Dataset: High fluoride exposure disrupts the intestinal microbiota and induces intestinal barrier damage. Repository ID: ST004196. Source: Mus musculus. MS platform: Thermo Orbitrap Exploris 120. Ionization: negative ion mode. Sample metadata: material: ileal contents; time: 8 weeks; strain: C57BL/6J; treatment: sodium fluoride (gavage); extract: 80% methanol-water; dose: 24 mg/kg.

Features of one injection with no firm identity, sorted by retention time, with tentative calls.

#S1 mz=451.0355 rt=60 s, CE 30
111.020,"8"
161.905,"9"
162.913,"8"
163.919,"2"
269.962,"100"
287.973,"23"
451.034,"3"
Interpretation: Reads as inorganic or metal-containing ion. Confidence 0.80.

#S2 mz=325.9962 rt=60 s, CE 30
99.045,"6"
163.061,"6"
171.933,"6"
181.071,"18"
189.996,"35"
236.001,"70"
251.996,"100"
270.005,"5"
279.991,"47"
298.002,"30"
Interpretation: Likely iron adduct ion: FeC11H12NO7-. Confidence 0.56.

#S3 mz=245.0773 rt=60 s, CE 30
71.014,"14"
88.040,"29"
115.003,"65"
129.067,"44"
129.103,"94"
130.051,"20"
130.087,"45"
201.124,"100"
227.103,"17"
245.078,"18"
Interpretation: Composition C9H13N2O6-; not identified further. Class: Carboxylic acids and derivatives. Confidence 1.00. The spectrum may be mixed.
Assigned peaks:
71.014 = C3H3O2-
88.040 = C3H6NO2-
115.003 = C4H3O4-
129.067 = C5H9N2O2-
129.103 = C6H13N2O-
130.051 = C5H8NO3-
130.087 = C6H12NO2-
245.078 = C9H13N2O6- (precursor)

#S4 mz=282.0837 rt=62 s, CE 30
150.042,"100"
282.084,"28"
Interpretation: [M-H]- of C10H13N5O5; best candidate, uncertain: Guanosine, Nc1nc2c(ncn2C2OC(CO)C(O)C2O)c(=O)[nH]1. Confidence 0.65.
Chance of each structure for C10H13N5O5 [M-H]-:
Guanosine, Nc1nc2c(ncn2C2OC(CO)C(O)C2O)c(=O)[nH]1: 0.65
Crotonoside, Nc1nc(O)nc2c1ncn2C1OC(CO)C(O)C1O: 0.06
not listed: 0.29
Assigned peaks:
150.042 = C5H4N5O-
282.084 = C10H12N5O5- (precursor)

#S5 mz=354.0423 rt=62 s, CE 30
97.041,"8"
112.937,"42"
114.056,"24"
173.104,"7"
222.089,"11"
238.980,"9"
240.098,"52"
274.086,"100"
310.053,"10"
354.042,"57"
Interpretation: Mass differences fit SO3 to 274.086. Candidate ion formulas, none certain: C10H16N3O7S2- (score 0.54, explains 80%). Top candidate: [M-H]- of C10H17N3O7S2. Assuming C10H16N3O7S2-: assigned ions: 310.053 C9H16N3O5S2-, 274.086 C10H16N3O4S-, 240.098 C10H14N3O4-, 238.980 C5H7N2O5S2-, 114.056 C5H8NO2-, 112.937 HO3S2-, 97.041 C4H5N2O-.

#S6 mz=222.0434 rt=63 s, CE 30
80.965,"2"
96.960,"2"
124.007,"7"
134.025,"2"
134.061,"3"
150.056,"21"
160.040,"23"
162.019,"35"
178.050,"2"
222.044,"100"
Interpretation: Likely calcium adduct ion: CaC9H12NO3-. Confidence 0.54.

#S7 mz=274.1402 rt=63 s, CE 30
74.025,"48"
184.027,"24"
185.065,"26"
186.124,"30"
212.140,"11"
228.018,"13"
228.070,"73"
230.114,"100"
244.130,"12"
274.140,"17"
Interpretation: [M-H]- of C11H21N3O5; a weak lead is Gly-Val-Thr, CC(C)C(NC(=O)CN)C(=O)NC(C(=O)O)C(C)O or something close to it. Confidence 0.50. The spectrum may be mixed.
Chance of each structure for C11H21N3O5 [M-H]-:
Gly-Val-Thr, CC(C)C(NC(=O)CN)C(=O)NC(C(=O)O)C(C)O: 0.32
Val-Gly-Thr, CC(C)C(N)C(=O)NCC(=O)NC(C(=O)O)C(C)O: 0.04
not listed: 0.64
Assigned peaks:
74.025 = C2H4NO2-
186.124 = C8H16N3O2- (loss of C3H4O3)
212.140 = C10H18N3O2- (loss of CH2O3)
230.114 = C9H16N3O4- (loss of C2H4O)
244.130 = C10H18N3O4- (loss of CH2O)
274.140 = C11H20N3O5- (precursor)

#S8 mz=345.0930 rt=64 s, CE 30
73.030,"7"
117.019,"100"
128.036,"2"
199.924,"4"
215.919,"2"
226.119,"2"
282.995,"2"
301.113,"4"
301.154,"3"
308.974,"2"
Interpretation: Fragments with one fitting formula: 117.019 C4H5O4-, 73.030 C3H5O2-.

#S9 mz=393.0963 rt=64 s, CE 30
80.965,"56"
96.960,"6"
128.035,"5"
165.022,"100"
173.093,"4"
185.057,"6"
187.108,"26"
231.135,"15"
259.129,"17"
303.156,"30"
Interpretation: Candidate ion formulas, none certain: C14H21N2O9S- (score 0.49, explains 68%).

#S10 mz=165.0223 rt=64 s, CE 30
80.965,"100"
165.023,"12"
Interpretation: Ion C5H9O4S-, likely [M-H]- of C5H10O4S; structure open. Confidence 0.86.
Assigned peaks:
80.965 = HO3S- (loss of C5H8O)
165.023 = C5H9O4S- (precursor)

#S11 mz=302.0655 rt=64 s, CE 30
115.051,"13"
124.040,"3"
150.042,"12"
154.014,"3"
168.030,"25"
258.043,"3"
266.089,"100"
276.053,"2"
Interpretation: [M+Cl]- of C10H13N5O4; best candidate, uncertain: 2'-Deoxyguanosine, N=c1nc(O)c2ncn(C3CC(O)C(CO)O3)c2[nH]1. Confidence 0.65.
Chance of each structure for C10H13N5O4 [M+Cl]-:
2'-Deoxyguanosine, N=c1nc(O)c2ncn(C3CC(O)C(CO)O3)c2[nH]1: 0.65
Nc1nc(=O)[nH]c2c1ncn2C1CC(O)C(CO)O1: 0.04
Nc1nc2nn(C3CC(O)C(CO)O3)cc2c(=O)[nH]1: 0.03
not listed: 0.28
Assigned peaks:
115.051 = C4H7N2O2-
150.042 = C5H4N5O-
266.089 = C10H12N5O4- (loss of HCl)

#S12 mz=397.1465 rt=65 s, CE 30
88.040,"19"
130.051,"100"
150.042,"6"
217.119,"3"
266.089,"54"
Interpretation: Fragments with one fitting formula: 130.051 C5H8NO3-, 88.040 C3H6NO2-.

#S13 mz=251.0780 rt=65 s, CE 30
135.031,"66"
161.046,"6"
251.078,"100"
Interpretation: Likely Deoxyinosine, O=c1[nH]cnc2c1ncn2C1CC(O)C(CO)O1 (C10H12N4O4, [M-H]-). Confidence 0.75.
Chance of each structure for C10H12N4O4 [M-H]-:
Deoxyinosine, O=c1[nH]cnc2c1ncn2C1CC(O)C(CO)O1: 0.75
not listed: 0.25
Assigned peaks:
135.031 = C5H3N4O- from *n1cnc2c(=O)[nH]cnc21
161.046 = C7H5N4O- (loss of C3H6O3)
251.078 = C10H11N4O4- (precursor)

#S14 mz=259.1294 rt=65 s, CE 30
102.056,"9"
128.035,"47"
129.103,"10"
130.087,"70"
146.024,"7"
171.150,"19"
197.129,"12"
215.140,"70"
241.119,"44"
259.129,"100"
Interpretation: [M-H]- of C11H20N2O5; a weak lead is Leu-Glu, CC(C)CC(N)C(=O)NC(CCC(=O)O)C(=O)O or something close to it. Class: Carboxylic acids and derivatives. Confidence 0.69.
Chance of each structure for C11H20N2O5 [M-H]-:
Leu-Glu, CC(C)CC(N)C(=O)NC(CCC(=O)O)C(=O)O: 0.10
Isoleucylglutamate, CCC(C)C(N)C(=O)NC(CCC(=O)O)C(=O)O: 0.07
not listed: 0.83
Assigned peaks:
102.056 = C4H8NO2-
128.035 = C5H6NO3-
129.103 = C6H13N2O-
130.087 = C6H12NO2-
171.150 = C9H19N2O- (loss of C2O4)
197.129 = C10H17N2O2- (loss of CH2O3)
215.140 = C10H19N2O3- (loss of CO2)
241.119 = C11H17N2O4- (loss of H2O)
259.129 = C11H19N2O5- (precursor)

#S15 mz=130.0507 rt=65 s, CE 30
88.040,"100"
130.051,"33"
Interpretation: Ion C5H8NO3-, likely [M-H]- of C5H9NO3; structure open. Class: Carboxylic acids and derivatives. A better scan would help confirm this. Confidence 0.81.
Chance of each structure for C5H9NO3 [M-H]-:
N-acetylalanine, CC(=O)NC(C)C(=O)O: 0.37
2-(1-hydroxyethenylamino)propanoic acid, C=C(O)NC(C)C(=O)O: 0.10
N-Acetyl-beta-alanine, CC(=O)NCCC(=O)O: 0.09
not listed: 0.44
Assigned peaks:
88.040 = C3H6NO2- (loss of C2H2O)
130.051 = C5H8NO3- (precursor)

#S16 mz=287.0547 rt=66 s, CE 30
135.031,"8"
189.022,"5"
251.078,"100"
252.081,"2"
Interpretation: Likely Deoxyinosine, O=c1[nH]cnc2c1ncn2C1CC(O)C(CO)O1 (C10H12N4O4, [M+Cl]-). Confidence 0.87.
Chance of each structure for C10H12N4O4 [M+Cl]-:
Deoxyinosine, O=c1[nH]cnc2c1ncn2C1CC(O)C(CO)O1: 0.87
1-[4-hydroxy-5-(hydroxymethyl)oxolan-2-yl]-7H-purin-6-one, O=c1c2[nH]cnc2ncn1C1CC(O)C(CO)O1: 0.04
not listed: 0.09
Assigned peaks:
135.031 = C5H3N4O- from *n1cnc2c(=O)[nH]cnc21
251.078 = C10H11N4O4- (loss of HCl)

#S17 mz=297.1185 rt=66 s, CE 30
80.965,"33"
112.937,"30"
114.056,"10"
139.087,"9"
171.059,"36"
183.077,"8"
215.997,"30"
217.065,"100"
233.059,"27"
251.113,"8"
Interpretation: Tentative composition C11H21O9-. Some main peaks are unassigned, so the spectrum may be mixed.

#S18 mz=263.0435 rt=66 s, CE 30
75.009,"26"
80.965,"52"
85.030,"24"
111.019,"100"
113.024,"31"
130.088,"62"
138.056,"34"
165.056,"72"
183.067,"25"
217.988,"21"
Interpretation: [M+Cl]- of C9H12N2O5; a weak lead is deoxyuridine, O=c1ccn(C2CC(O)C(CO)O2)c(=O)[nH]1 or something close to it. Class: Pyrimidine nucleosides. Confidence 0.51.
Chance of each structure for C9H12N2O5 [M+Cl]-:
deoxyuridine, O=c1ccn(C2CC(O)C(CO)O2)c(=O)[nH]1: 0.46
CC1OC(n2ccc(=O)[nH]c2=O)C(O)C1O: 0.07
O=c1ccn(C2COC(CO)C2O)c(=O)[nH]1: 0.04
not listed: 0.43
Assigned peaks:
75.009 = C2H3O3-
85.030 = C4H5O2-
111.019 = C4H3N2O2-
130.088 = C6H12NO2-
138.056 = C7H8NO2-
165.056 = C9H9O3- (loss of H3ClN2O2)
183.067 = C9H11O4- (loss of HClN2O)

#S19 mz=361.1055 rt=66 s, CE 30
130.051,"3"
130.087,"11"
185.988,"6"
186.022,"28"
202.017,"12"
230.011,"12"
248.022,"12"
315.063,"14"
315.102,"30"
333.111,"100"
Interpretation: Mass differences fit CO to 333.111, C2H6O to 315.063. Fragments with one fitting formula: 130.087 C6H12NO2-.

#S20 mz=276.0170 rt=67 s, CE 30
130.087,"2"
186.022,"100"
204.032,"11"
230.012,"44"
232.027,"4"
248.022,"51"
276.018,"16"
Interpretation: Tentative composition C9H10NO7S-. Confidence 0.67.
Assigned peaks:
186.022 = C7H8NO3S- (loss of C2H2O4)
204.032 = C7H10NO4S- (loss of C2O3)
230.012 = C8H8NO5S- (loss of CH2O2)
248.022 = C8H10NO6S- (loss of CO)
276.018 = C9H10NO7S- (precursor)

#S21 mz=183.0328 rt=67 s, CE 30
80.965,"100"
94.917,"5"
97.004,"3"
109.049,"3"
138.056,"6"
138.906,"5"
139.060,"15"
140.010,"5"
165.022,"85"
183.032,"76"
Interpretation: Ion C5H11O5S-, likely [M-H]- of C5H12O5S; structure open. Confidence 0.89.
Assigned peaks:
80.965 = HO3S-
165.022 = C5H9O4S- (loss of H2O)
183.032 = C5H11O5S- (precursor)

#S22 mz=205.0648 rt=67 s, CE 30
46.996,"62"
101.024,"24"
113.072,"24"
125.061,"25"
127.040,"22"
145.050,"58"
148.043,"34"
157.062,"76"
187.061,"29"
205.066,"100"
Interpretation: Mass differences fit CH4S to 157.062. Fragments with one fitting formula: 157.062 C6H9N2O3-, 127.040 C6H7O3-, 125.061 C7H9O2-, 113.072 C5H9N2O-, 101.024 C4H5O3-.

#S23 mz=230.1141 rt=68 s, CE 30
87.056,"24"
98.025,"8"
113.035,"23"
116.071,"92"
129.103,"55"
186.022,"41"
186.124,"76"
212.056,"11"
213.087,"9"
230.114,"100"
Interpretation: [M-H]- of C9H17N3O4; a weak lead is Gly-Gly-Val, CC(C)C(NC(=O)CNC(=O)CN)C(=O)O or something close to it. Class: Carboxylic acids and derivatives. Confidence 0.65.
Chance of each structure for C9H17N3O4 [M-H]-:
Gly-Gly-Val, CC(C)C(NC(=O)CNC(=O)CN)C(=O)O: 0.65
not listed: 0.35
Assigned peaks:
87.056 = C3H7N2O-
98.025 = C4H4NO2-
113.035 = C4H5N2O2-
116.071 = C5H10NO2-
129.103 = C6H13N2O-
186.124 = C8H16N3O2- (loss of CO2)
213.087 = C9H13N2O4- (loss of NH3)
230.114 = C9H16N3O4- (precursor)

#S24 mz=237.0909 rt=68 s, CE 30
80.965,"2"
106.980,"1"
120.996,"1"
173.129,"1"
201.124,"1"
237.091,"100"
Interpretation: Ion C8H17N2O4S-, likely [M-H]- of C8H18N2O4S; structure open. Confidence 0.83.
Chance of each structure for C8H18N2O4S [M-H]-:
Valiltramiprosate, CC(C)C(N)C(=O)NCCCS(=O)(=O)O: 0.34
not listed: 0.66
Assigned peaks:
80.965 = HO3S-
106.980 = C2H3O3S-
120.996 = C3H5O3S-
173.129 = C8H17N2O2- (loss of O2S)
237.091 = C8H17N2O4S- (precursor)

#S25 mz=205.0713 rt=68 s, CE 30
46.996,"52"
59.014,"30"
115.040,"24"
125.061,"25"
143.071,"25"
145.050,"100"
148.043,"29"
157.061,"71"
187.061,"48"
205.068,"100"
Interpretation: Mass differences fit H2O to 187.061, C2H4O2 to 145.050, C6H10O4 to 59.014. Fragments with one fitting formula: 157.061 C6H9N2O3-, 145.050 C6H9O4-, 143.071 C7H11O3-, 125.061 C7H9O2-, 115.040 C5H7O3-, 59.014 C2H3O2-.

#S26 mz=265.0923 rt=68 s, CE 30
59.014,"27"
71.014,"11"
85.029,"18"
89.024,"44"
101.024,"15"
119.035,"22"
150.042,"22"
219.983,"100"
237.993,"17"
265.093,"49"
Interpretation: Ion C10H17O8-, likely [M-H]- of C10H18O8; structure open. Confidence 0.99.
Assigned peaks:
59.014 = C2H3O2-
71.014 = C3H3O2-
85.029 = C4H5O2-
89.024 = C3H5O3-
101.024 = C4H5O3-
119.035 = C4H7O4-
265.093 = C10H17O8- (precursor)

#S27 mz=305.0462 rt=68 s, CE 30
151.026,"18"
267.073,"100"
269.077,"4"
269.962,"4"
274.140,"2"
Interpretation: Ion C10H12ClN4O5-, likely [M+Cl]- of C10H12N4O5; structure open. The selected precursor is its M+2 isotope peak. Confidence 0.92.

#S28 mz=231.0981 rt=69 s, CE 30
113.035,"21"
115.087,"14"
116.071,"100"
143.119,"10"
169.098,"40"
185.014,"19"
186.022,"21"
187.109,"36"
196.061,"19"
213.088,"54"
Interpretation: [M-H]- of C9H16N2O5; a weak lead is Aspartyl-Valine, CC(C)C(NC(=O)C(N)CC(=O)O)C(=O)O or something close to it. Class: Carboxylic acids and derivatives. Confidence 0.51.
Chance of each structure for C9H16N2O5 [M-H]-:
Aspartyl-Valine, CC(C)C(NC(=O)C(N)CC(=O)O)C(=O)O: 0.18
not listed: 0.82
Assigned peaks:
113.035 = C4H5N2O2-
115.087 = C5H11N2O-
116.071 = C5H10NO2-
143.119 = C7H15N2O- (loss of C2O4)
169.098 = C8H13N2O2- (loss of CH2O3)
187.109 = C8H15N2O3- (loss of CO2)
196.061 = C9H10NO4- (loss of H2O + NH3)
213.088 = C9H13N2O4- (loss of H2O)

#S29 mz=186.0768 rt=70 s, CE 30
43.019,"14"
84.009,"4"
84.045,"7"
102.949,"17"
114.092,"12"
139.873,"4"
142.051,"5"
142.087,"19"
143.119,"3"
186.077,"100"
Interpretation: Ion C8H12NO4-, likely [M-H]- of C8H13NO4; structure open. Confidence 0.86.
Assigned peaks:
43.019 = C2H3O-
84.009 = C3H2NO2-
84.045 = C4H6NO-
114.092 = C6H12NO- (loss of C2O3)
142.051 = C6H8NO3- (loss of C2H4O)
142.087 = C7H12NO2- (loss of CO2)
186.077 = C8H12NO4- (precursor)

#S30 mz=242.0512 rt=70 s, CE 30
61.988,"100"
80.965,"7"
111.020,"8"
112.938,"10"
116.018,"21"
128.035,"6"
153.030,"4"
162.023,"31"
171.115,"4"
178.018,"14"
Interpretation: Mass differences fit C6H12O6 to 61.988. Fragments with one fitting formula: 128.035 C5H6NO3-, 111.020 C4H3N2O2-.

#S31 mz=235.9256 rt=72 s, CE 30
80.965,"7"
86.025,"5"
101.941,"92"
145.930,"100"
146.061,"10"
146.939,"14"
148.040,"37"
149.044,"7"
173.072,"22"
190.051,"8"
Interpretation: Reads as inorganic or metal-containing ion. A better scan would help confirm this. Confidence 0.78.

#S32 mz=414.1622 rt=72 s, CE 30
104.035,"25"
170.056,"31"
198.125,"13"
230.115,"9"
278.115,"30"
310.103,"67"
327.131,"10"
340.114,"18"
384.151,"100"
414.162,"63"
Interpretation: Mass differences fit CH2O to 384.151. Candidate ion formulas, none certain: C16H24N5O8- (score 0.63, explains 88%). Top candidate: [M-H]- of C16H25N5O8. Assuming C16H24N5O8-: main product ions: 384.151 C15H22N5O7-, 340.114 C14H18N3O7-, 310.103 C13H16N3O6-, 278.115 C13H16N3O4-, 198.125 C9H16N3O2-, 170.056 C6H8N3O3-, 104.035 C3H6NO3-.

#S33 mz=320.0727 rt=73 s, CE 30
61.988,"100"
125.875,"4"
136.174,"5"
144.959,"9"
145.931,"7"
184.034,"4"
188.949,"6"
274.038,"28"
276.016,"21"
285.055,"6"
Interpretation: Candidate ion formulas, none certain: C10H14N3O9- (score 0.37, explains 25%).

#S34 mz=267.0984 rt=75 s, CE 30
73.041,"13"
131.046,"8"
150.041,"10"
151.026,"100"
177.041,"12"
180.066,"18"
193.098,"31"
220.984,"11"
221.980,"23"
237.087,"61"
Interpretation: Composition C12H15N2O5-; not identified further. The spectrum may be mixed.
